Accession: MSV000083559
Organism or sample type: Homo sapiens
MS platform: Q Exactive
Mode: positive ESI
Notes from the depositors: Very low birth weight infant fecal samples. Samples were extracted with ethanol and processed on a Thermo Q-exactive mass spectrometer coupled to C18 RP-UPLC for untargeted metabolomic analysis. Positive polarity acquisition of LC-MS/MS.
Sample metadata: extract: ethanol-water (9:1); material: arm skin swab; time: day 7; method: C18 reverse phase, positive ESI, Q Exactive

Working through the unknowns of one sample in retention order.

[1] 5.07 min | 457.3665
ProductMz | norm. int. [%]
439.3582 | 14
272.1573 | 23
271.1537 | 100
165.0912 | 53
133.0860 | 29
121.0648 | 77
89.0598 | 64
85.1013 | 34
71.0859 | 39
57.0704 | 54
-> Tentative composition C30H49O3+. A better scan would help confirm this.
Annotated peaks: 57.0704 = C4H9+; 71.0859 = C5H11+; 85.1013 = C6H13+; 121.0648 = C8H9O+; 165.0912 = C10H13O2+; 439.3582 = C30H47O2+ (H2O lost)

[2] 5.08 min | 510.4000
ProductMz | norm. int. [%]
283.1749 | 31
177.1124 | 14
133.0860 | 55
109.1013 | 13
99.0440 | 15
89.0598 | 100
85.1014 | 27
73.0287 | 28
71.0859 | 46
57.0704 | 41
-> Likely formula C26H52O8 ([M+NH4]+, ion C26H56NO8+).
Annotated peaks: 57.0704 = C4H9+; 71.0859 = C5H11+; 73.0287 = C3H5O2+; 85.1014 = C6H13+; 89.0598 = C4H9O2+; 99.0440 = C5H7O2+; 109.1013 = C8H13+; 133.0860 = C6H13O3+; 177.1124 = C8H17O4+; 283.1749 = C12H27O7+
Ranked candidates for C26H52O8 [M+NH4]+: CCCCCCCCCCCCCC(=O)OCCOCCOCCOCCOCCOCCO: 0.35; CCCCCCCCCCCCCOCCOCCOCCOCCOCCOCCC(=O)O: 0.06; something else: 0.59

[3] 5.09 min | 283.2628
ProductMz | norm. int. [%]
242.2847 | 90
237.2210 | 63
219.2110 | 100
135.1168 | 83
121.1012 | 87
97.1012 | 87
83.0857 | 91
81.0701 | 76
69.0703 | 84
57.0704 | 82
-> Composition C18H35O2+; not identified further. Class: Fatty Acyls.
Annotated peaks: 57.0704 = C4H9+; 69.0703 = C5H9+; 81.0701 = C6H9+; 83.0857 = C6H11+; 97.1012 = C7H13+; 121.1012 = C9H13+; 135.1168 = C10H15+; 219.2110 = C16H27+ (C2H8O2 lost); 237.2210 = C16H29O+ (C2H6O lost)

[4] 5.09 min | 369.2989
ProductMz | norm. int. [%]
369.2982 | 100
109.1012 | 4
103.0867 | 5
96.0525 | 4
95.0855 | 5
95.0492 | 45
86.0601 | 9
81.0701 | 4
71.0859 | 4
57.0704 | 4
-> Tentative composition C22H41O4+. A better scan would help confirm this.
Annotated peaks: 57.0704 = C4H9+; 71.0859 = C5H11+; 81.0701 = C6H9+; 95.0492 = C6H7O+; 95.0855 = C7H11+; 109.1012 = C8H13+; 369.2982 = C22H41O4+ precursor
Ranked candidates: 9,10,12,13-tetrahydroxydocosanoic acid, CCCCCCCCCC(O)C(O)CC(O)C(O)CCCCCCCC(=O)O as [M+H-2H2O]+: 0.13; CCCCCC1OC1CC1OC1CCCCCCCCCC(=O)OCC as [M+H]+: 0.03; 3-[1-(5-carboxypentyl)cyclopropyl]-2-methyldodecanoic acid, CCCCCCCCCC(C(C)C(=O)O)C1(CCCCCC(=O)O)CC1 as [M+H]+: 0.03; something else: 0.81

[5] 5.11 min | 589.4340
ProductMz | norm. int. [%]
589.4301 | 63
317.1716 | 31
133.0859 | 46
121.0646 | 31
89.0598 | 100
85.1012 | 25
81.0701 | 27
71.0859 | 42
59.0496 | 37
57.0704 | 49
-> Ranked ion formulas (unconfirmed): C32H61O9+ (score 0.16, explains 94%). By mass alone: 89.0598 C4H9O2+, 85.1012 C6H13+, 81.0701 C6H9+, 71.0859 C5H11+, 59.0496 C3H7O+, 57.0704 C4H9+.

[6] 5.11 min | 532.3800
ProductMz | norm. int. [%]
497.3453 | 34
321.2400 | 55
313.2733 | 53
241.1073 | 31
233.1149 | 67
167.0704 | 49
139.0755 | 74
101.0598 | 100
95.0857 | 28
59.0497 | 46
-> Tentative composition C26H55NNaO8+. Another ion of the same compound would help confirm this.
Annotated peaks: 59.0497 = C3H7O+; 95.0857 = C7H11+; 101.0598 = C5H9O2+; 139.0755 = C8H11O2+; 167.0704 = C9H11O3+; 241.1073 = C12H17O5+; 313.2733 = C19H37O3+

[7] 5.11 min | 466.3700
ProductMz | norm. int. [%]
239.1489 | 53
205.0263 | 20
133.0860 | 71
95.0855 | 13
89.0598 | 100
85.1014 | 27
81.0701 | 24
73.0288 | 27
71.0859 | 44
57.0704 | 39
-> By mass alone: 133.0860 C6H13O3+, 95.0855 C7H11+, 89.0598 C4H9O2+, 85.1014 C6H13+, 81.0701 C6H9+, 73.0288 C3H5O2+, 71.0859 C5H11+, 57.0704 C4H9+.

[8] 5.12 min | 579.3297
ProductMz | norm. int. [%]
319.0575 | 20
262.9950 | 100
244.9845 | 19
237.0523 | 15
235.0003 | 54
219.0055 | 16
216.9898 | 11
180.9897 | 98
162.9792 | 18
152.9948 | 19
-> Tentative composition C28H52O10P+.
Annotated peaks: 152.9948 = C3H6O5P+; 162.9792 = C4H4O5P+; 180.9897 = C4H6O6P+; 216.9898 = C7H6O6P+; 219.0055 = C7H8O6P+; 235.0003 = C7H8O7P+; 237.0523 = C8H14O6P+; 244.9845 = C8H6O7P+; 262.9950 = C8H8O8P+
